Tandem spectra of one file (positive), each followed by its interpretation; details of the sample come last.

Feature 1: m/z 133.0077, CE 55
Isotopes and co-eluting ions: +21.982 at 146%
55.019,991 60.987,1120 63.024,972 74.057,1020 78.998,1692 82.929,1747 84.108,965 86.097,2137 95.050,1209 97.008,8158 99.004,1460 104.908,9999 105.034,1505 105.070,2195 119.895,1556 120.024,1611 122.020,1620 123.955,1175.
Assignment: Unknown. RT = 205 s

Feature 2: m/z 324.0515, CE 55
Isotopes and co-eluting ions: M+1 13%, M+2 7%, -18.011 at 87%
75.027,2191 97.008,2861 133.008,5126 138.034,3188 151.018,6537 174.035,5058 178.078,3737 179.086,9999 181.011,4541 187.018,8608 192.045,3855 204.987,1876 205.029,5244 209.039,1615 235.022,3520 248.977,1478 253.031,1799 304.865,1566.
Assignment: Unassigned. RT = 206 s

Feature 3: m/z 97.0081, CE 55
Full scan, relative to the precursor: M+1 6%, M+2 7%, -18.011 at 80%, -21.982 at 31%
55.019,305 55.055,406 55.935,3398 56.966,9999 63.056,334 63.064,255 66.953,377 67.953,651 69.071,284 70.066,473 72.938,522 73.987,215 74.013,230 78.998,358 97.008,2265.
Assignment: Likely inorganic or metal-containing ion. RT = 205 s

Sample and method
Sample origin: Bacteroides thetaiotaomicron
Instrument: Thermo Q-Exactive HF
Treatment: 13C-labelled inulin tracer
Time: 24 h
Strain: ATCC 29148
Method: Fmoc-derivatization-LC-HRMS
Material: microbial cells
Sample: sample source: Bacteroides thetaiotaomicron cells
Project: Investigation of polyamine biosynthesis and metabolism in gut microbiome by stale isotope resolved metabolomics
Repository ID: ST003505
